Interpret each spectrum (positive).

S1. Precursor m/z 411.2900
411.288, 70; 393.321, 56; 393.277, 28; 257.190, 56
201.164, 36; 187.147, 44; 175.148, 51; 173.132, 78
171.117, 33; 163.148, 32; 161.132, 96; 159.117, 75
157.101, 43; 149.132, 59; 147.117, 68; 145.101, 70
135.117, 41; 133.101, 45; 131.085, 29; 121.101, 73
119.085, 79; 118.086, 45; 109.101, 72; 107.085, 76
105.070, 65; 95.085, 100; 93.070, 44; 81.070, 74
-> Tentative composition C27H39O3+. Confidence 0.76. tR 4.7 min.
Annotated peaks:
  411.288 C27H39O3+ (precursor)
  393.277 C27H37O2+ (loss of H2O)
  257.190 C18H25O+
  201.164 C15H21+
  187.147 C14H19+
  175.148 C13H19+
  173.132 C13H17+
  171.117 C13H15+
  163.148 C12H19+
  161.132 C12H17+
  159.117 C12H15+
  157.101 C12H13+
  149.132 C11H17+
  147.117 C11H15+
  145.101 C11H13+
  135.117 C10H15+
  133.101 C10H13+
  131.085 C10H11+
  121.101 C9H13+
  119.085 C9H11+
  109.101 C8H13+
  107.085 C8H11+
  105.070 C8H9+
  95.085 C7H11+
  93.070 C7H9+
  81.070 C6H9+

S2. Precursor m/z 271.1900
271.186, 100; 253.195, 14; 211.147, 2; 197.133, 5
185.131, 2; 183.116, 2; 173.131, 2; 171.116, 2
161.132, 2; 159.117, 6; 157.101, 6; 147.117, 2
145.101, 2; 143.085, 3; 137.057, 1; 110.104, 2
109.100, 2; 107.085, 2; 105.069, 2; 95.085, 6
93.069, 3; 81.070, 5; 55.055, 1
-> Low-mass fragments fit 109.100 C8H13+, 107.085 C8H11+, 95.085 C7H11+, 93.069 C7H9+, 81.070 C6H9+, 55.055 C4H7+. tR 4.7 min.

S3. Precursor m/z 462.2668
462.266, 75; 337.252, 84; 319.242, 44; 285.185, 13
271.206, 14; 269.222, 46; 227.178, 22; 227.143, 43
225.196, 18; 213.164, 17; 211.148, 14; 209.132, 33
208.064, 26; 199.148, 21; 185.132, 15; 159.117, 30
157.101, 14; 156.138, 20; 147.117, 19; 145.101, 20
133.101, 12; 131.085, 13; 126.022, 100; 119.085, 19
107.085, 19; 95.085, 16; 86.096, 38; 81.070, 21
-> Tentative composition C26H40NO4S+. Confidence 0.64. tR 4.7 min.
Annotated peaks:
  462.266 C26H40NO4S+ (precursor)
  337.252 C24H33O+
  319.242 C24H31+
  285.185 C19H25O2+
  271.206 C19H27O+
  227.178 C17H23+
  227.143 C16H19O+
  213.164 C16H21+
  211.148 C16H19+
  209.132 C16H17+
  208.064 C7H14NO4S+
  199.148 C15H19+
  185.132 C14H17+
  159.117 C12H15+
  157.101 C12H13+
  156.138 C9H18NO+
  147.117 C11H15+
  145.101 C11H13+
  133.101 C10H13+
  131.085 C10H11+
  126.022 C2H8NO3S+
  119.085 C9H11+
  107.085 C8H11+
  95.085 C7H11+
  86.096 C5H12N+
  81.070 C6H9+

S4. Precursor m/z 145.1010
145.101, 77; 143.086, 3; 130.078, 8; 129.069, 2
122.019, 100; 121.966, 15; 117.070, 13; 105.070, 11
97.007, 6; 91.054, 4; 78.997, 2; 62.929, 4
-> Ion formula C11H13+; adduct and structure open. Some main peaks are unassigned, so the spectrum may be mixed. tR 4.6 min.

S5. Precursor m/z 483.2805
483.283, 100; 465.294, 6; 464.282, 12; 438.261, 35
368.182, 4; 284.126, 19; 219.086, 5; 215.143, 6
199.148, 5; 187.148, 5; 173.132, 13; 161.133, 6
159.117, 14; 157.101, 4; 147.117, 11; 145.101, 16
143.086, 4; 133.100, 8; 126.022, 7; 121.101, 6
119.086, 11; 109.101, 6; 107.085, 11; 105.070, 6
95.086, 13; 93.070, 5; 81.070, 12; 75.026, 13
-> Tentative composition C26H40N2NaO5+. Another ion of the same compound would help confirm this. Confidence 0.66. tR 4.7 min.
Annotated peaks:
  483.283 C26H40N2NaO5+ (precursor)
  438.261 C25H37NNaO4+ (loss of CH3NO)
  368.182 C20H27NNaO4+
  284.126 C15H19NNaO3+
  219.086 C10H14NNaO3+•
  215.143 C15H19O+
  199.148 C15H19+
  187.148 C14H19+
  173.132 C13H17+
  161.133 C12H17+
  159.117 C12H15+
  157.101 C12H13+
  147.117 C11H15+
  145.101 C11H13+
  143.086 C11H11+
  133.100 C10H13+
  121.101 C9H13+
  119.086 C9H11+
  109.101 C8H13+
  107.085 C8H11+
  105.070 C8H9+
  95.086 C7H11+
  93.070 C7H9+
  81.070 C6H9+

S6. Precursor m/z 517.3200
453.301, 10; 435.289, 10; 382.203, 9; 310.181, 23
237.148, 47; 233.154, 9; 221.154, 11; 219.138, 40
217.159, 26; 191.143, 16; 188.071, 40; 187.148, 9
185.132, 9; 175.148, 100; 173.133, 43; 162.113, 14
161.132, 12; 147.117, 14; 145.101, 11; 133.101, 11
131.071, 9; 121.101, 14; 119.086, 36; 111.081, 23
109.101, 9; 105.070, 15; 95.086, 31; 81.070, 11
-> Low-mass fragments fit 173.133 C13H17+, 162.113 C7H16NO3+, 161.132 C12H17+, 147.117 C11H15+, 145.101 C11H13+, 133.101 C10H13+, 131.071 C6H11O3+, 121.101 C9H13+, 119.086 C9H11+, 111.081 C7H11O+, 109.101 C8H13+, 105.070 C8H9+, 95.086 C7H11+, 81.070 C6H9+. tR 4.6 min.

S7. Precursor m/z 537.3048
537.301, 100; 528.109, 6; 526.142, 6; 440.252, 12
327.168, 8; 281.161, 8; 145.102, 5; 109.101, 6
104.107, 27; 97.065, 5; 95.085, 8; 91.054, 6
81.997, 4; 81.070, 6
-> C28H42N4NaO5+; most likely C28H42N4O5 as [M+Na]+. No structure assigned. Another ion of the same compound would help confirm this. Confidence 0.75. tR 4.7 min.
Annotated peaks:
  537.301 C28H42N4NaO5+ (precursor)
  327.168 C17H24N2NaO3+
  145.102 C11H13+
  109.101 C8H13+
  104.107 C5H14NO+
  97.065 C6H9O+
  95.085 C7H11+
  91.054 C7H7+
  81.070 C6H9+

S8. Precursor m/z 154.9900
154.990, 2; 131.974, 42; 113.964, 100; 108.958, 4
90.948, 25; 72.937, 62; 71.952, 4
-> Likely inorganic or metal-containing ion. Confidence 0.80. tR 4.7 min.

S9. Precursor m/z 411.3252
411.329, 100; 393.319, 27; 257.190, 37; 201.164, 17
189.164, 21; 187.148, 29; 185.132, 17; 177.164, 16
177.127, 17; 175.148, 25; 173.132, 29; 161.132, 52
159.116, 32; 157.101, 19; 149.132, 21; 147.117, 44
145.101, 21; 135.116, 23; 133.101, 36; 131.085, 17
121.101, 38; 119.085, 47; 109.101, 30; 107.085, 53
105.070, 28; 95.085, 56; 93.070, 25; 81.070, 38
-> Low-mass fragments fit 173.132 C13H17+, 161.132 C12H17+, 159.116 C12H15+, 157.101 C12H13+, 149.132 C11H17+, 147.117 C11H15+, 145.101 C11H13+, 135.116 C10H15+, 133.101 C10H13+, 131.085 C10H11+, 121.101 C9H13+, 119.085 C9H11+, 109.101 C8H13+, 107.085 C8H11+, 105.070 C8H9+, 95.085 C7H11+, 93.070 C7H9+, 81.070 C6H9+. tR 4.7 min.

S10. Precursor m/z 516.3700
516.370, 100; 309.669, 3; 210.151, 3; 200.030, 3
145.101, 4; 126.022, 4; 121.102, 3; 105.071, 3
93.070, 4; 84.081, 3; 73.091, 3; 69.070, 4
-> Tentative composition C31H50NO5+. This scan alone may not settle the call. Confidence 0.71. tR 4.7 min.
Chance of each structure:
  COC(=O)C12CCC(C)(C)CC1C1=CCC3C4(C)CC(O)C(=NO)C(C)(CO)C4CCC3(C)C1(C)CC2 as [M+H]+ 0.07
  CC(C)C(CO)NC(=O)CCC(C)C1CCC2C3C(OC=O)CC4CC(OC=O)CCC4(C)C3CCC12C as [M+H-H2O]+ 0.05
  other 0.88
Annotated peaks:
  516.370 C31H50NO5+ (precursor)
  145.101 C11H13+
  121.102 C9H13+
  105.071 C8H9+
  93.070 C7H9+
  84.081 C5H10N+
  69.070 C5H9+

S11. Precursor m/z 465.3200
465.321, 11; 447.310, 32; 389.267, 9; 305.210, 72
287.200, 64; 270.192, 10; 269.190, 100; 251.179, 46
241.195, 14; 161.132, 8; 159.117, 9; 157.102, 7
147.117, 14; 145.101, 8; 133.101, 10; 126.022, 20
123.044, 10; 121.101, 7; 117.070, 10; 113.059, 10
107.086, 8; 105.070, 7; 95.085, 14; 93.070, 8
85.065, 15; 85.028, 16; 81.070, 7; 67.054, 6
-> C27H45O6+; most likely C27H44O6 as [M+H]+. No structure assigned. Likely class: Steroids and steroid derivatives. Confidence 0.93. tR 4.7 min.
Annotated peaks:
  465.321 C27H45O6+ (precursor)
  447.310 C27H43O5+ (loss of H2O)
  389.267 C24H37O4+ (loss of C3H8O2)
  305.210 C19H29O3+
  287.200 C19H27O2+
  251.179 C19H23+
  241.195 C18H25+
  161.132 C12H17+
  159.117 C12H15+
  157.102 C12H13+
  147.117 C11H15+
  145.101 C11H13+
  133.101 C10H13+
  123.044 C7H7O2+
  121.101 C9H13+
  117.070 C9H9+
  113.059 C6H9O2+
  107.086 C8H11+
  105.070 C8H9+
  95.085 C7H11+
  93.070 C7H9+
  85.065 C5H9O+
  85.028 C4H5O2+
  81.070 C6H9+
  67.054 C5H7+

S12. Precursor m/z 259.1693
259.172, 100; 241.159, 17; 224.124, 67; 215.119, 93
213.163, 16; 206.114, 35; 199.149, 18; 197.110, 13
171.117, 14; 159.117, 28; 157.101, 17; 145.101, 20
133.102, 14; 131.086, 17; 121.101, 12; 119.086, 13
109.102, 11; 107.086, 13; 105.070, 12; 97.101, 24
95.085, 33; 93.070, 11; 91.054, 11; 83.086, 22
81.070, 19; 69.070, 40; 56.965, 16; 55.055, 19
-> Precursor loses H2O to 241.159, CH2O2 to 213.163, C2H4O2 to 199.149. Low-mass fragments fit 171.117 C13H15+, 159.117 C12H15+, 157.101 C12H13+, 145.101 C11H13+, 133.102 C10H13+, 131.086 C10H11+, 121.101 C9H13+, 119.086 C9H11+, 109.102 C8H13+, 107.086 C8H11+, 105.070 C8H9+, 97.101 C7H13+, 95.085 C7H11+, 93.070 C7H9+, 91.054 C7H7+, 83.086 C6H11+, 81.070 C6H9+, 69.070 C5H9+, 55.055 C4H7+. tR 4.7 min.

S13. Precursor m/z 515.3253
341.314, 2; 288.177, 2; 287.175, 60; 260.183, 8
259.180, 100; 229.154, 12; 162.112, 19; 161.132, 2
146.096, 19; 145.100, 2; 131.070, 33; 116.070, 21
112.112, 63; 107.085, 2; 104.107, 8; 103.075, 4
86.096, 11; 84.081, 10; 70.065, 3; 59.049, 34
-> Low-mass fragments fit 162.112 C7H16NO3+, 146.096 C10H12N+, 131.070 C6H11O3+, 116.070 C5H10NO2+, 112.112 C7H14N+, 104.107 C5H14NO+, 86.096 C5H12N+, 84.081 C5H10N+, 59.049 C3H7O+. Tentative formulas, best first: C33H43N2O3+ 0.37. tR 4.7 min.

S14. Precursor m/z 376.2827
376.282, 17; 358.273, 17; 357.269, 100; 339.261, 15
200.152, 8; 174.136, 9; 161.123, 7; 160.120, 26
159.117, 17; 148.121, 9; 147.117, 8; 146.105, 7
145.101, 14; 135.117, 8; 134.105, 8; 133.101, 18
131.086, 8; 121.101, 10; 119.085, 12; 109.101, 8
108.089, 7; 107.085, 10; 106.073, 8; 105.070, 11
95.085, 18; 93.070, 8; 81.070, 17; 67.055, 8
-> Tentative composition C23H38NO3+. tR 4.7 min.

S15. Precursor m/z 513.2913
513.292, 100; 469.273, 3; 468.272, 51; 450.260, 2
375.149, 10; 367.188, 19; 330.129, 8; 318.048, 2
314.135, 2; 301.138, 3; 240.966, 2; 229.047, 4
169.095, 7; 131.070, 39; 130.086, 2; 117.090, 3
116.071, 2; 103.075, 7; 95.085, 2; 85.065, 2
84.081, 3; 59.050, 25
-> Tentative composition C27H42N2NaO6+. Another ion of the same compound would help confirm this. Confidence 0.73. tR 4.6 min.
Annotated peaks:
  513.292 C27H42N2NaO6+ (precursor)
  468.272 C26H39NNaO5+ (loss of CH3NO)
  450.260 C26H37NNaO4+ (loss of CH5NO2)
  367.188 C21H28NaO4+
  330.129 C16H21NNaO5+
  301.138 C13H21N2O6+
  229.047 C11H10NaO4+
  169.095 C6H14N2NaO2+
  131.070 C6H11O3+
  117.090 C6H13O2+
  116.071 C5H10NO2+
  103.075 C5H11O2+
  85.065 C5H9O+
  84.081 C5H10N+
  59.050 C3H7O+

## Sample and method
Species: Mus musculus
Instrument: Q Exactive
Method: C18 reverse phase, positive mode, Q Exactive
Strain: C57BL/6N
Treatment: BBS (control)
Time: pre sleep deprivation
Latitude and longitude as deposited: 42.06 N, 87.67 W
Sleep: sleep deprivation
Extract: methanol-water (1:1)
Material: stool
Study: ONR Primary - Stool
MassIVE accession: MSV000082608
